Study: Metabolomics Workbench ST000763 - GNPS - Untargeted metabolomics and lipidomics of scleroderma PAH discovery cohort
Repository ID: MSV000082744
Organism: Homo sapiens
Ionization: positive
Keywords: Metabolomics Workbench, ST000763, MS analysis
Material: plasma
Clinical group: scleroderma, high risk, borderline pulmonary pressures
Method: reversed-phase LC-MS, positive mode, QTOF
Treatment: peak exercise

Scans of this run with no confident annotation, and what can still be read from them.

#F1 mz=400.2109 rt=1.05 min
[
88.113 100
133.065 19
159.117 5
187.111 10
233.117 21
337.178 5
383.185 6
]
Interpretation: Ion formula probably C23H30NO5+.

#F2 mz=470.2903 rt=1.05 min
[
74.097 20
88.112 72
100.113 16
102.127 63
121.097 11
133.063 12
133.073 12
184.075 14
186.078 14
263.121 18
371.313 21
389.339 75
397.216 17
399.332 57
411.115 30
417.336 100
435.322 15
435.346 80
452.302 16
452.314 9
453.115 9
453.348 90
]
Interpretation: Low-mass fragments fit 121.097 C4H13N2O2+, 88.112 C5H14N+, 74.097 C4H12N+. Formula: undetermined. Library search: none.

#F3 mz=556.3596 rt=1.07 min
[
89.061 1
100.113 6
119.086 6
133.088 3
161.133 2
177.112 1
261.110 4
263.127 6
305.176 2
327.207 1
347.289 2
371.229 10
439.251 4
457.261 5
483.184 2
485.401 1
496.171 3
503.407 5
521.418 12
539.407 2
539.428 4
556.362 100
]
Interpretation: Low-mass fragments fit 161.133 C12H17+, 119.086 C9H11+, 89.061 C4H9O2+. Formula: undetermined. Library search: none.

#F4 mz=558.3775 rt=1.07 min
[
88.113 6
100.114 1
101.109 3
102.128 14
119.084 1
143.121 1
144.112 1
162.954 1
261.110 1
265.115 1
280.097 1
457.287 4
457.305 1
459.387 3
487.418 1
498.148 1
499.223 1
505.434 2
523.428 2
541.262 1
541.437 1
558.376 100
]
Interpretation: Low-mass fragments fit 102.128 C6H16N+, 88.113 C5H14N+. Formula: undetermined. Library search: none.

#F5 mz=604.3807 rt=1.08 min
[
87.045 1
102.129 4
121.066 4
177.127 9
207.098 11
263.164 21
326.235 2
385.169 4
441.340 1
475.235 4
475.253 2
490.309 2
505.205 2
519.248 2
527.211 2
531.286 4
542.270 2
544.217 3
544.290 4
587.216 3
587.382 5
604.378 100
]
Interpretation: Low-mass fragments fit 121.066 C8H9O+, 102.129 C6H16N+, 87.045 C4H7O2+. Formula: undetermined. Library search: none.

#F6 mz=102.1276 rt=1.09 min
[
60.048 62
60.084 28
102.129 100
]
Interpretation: Ion formula probably C6H16N+.

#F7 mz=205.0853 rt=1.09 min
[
57.072 5
65.043 5
84.995 10
88.112 6
103.007 13
118.086 19
121.025 5
131.094 5
135.083 10
149.023 100 = C8H5O3+ (loss of C4H8)
159.082 4
163.092 6
188.148 9
]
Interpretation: Tentatively Monobutyl phthalate, CCCCOC(=O)c1ccccc1C(=O)O (C12H14O4, [M+H-H2O]+). Likely class: Benzene and substituted derivatives.
Ranked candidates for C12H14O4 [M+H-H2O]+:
Monobutyl phthalate, CCCCOC(=O)c1ccccc1C(=O)O: 65%
Diethyl phthalate, CCOC(=O)c1ccccc1C(=O)OCC: 4%
something else: 31%

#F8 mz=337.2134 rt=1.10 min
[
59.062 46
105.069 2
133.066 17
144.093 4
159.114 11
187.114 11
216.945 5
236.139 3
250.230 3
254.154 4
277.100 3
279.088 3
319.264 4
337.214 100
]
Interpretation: Ion formula probably C18H34KO3+. This ion alone may not settle the call.

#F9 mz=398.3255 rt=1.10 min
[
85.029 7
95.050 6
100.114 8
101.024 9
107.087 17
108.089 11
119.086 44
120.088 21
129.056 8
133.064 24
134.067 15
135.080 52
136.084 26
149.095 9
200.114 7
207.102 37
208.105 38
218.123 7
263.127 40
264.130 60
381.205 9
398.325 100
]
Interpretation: Ion formula probably C23H44NO4+.

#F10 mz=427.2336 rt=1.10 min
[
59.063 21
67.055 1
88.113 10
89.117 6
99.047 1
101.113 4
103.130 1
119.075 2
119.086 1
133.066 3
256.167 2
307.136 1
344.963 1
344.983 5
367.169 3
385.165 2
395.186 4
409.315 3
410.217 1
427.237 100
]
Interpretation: Low-mass fragments fit 119.086 C9H11+, 88.113 C5H14N+, 67.055 C5H7+. Formula: undetermined. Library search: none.

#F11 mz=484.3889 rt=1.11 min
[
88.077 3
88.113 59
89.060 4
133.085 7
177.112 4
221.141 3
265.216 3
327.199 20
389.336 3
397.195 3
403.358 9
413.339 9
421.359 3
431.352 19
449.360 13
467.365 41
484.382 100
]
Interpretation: Mass differences fit NH3 to 467.365. Low-mass fragments fit 89.060 C4H9O2+, 88.113 C5H14N+. Formula: undetermined. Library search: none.

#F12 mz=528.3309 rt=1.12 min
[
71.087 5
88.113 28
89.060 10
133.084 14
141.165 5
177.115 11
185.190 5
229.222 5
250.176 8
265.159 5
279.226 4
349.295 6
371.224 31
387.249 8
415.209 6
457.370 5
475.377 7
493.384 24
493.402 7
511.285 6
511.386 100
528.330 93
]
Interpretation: Low-mass fragments fit 89.060 C4H9O2+, 88.113 C5H14N+. Formula: undetermined. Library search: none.

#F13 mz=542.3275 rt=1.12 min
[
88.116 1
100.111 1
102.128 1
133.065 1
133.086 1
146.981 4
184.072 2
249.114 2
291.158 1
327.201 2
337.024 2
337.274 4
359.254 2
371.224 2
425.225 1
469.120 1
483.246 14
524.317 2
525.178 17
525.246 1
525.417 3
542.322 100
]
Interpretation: Ion formula probably C28H49NO7P+.

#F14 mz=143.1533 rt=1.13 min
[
59.062 13
60.048 2
84.080 8 = C5H10N+ (loss of C3H9N)
101.036 1
101.108 16 = C5H13N2+ (loss of C3H6)
102.091 4
143.154 100 = precursor
]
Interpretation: Ion C8H19N2+, likely [M+H]+ of C8H18N2; structure open. Likely class: Organonitrogen compounds.
Ranked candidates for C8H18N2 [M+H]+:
N,N'-di(propan-2-yl)ethene-1,2-diamine, CC(C)NC=CNC(C)C: 6%
N,N'-di(propan-2-yl)ethanimidamide, CC(=NC(C)C)NC(C)C: 6%
something else: 88%

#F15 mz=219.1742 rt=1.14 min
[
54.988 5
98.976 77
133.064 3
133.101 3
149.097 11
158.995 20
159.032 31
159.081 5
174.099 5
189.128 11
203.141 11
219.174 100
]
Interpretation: The ion is C15H23O+. May be an in-source fragment.

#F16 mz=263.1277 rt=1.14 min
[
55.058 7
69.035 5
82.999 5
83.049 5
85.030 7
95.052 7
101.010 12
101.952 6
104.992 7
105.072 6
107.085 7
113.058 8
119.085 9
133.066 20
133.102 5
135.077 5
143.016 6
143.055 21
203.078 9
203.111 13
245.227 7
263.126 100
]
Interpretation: The ion is C15H19O4+. This scan alone may not settle the call.

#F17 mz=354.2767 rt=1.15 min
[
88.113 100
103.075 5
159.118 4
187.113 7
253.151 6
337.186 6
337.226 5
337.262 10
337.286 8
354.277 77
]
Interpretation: Low-mass fragments fit 88.113 C5H14N+. Candidate ion formulas, none certain: C24H36NO+ (37% of fragment height). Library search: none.

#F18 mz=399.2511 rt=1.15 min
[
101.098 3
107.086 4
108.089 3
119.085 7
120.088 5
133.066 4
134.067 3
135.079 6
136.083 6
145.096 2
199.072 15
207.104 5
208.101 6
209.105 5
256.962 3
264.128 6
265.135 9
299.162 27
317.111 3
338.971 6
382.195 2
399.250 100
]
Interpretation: Ion formula probably C18H40O7P+. This scan alone may not settle the call.

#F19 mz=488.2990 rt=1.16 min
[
74.098 8
119.086 36 = C9H11+
133.064 27 = C9H9O+
135.080 17 = C9H11O+
175.148 6 = C13H19+
177.124 3
191.141 4
231.098 8
249.112 25 = C14H17O4+
277.108 8 = C15H17O5+
281.135 6
291.157 7
309.167 6
309.188 4
319.155 8 = C18H23O5+ (loss of C10H19NO)
337.162 7
359.198 4
415.210 79 = C24H31O6+ (loss of C4H11N)
417.379 7
471.275 44 = C28H39O6+ (loss of NH3)
471.331 13
488.301 100 = precursor
]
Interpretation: Ion formula probably C28H42NO6+.

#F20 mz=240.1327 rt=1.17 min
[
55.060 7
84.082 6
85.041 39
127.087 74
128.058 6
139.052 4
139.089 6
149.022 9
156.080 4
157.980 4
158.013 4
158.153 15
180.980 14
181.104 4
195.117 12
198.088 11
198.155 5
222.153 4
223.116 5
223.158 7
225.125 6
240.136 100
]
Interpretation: Low-mass fragments fit 127.087 C6H11N2O+, 84.082 C5H10N+. Formula: undetermined. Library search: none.

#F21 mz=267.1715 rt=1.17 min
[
98.985 100 = H4O4P+ (loss of C12H24)
155.045 23
184.181 5
211.109 28 = C8H20O4P+ (loss of C4H8)
267.171 72 = precursor
]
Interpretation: Ion formula probably C12H28O4P+. May be an in-source fragment.

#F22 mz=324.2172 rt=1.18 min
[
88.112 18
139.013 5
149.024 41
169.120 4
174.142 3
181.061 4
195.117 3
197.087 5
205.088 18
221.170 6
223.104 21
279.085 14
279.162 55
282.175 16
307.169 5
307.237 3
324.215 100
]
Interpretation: The ion is C18H30NO4+. This scan alone may not settle the call.
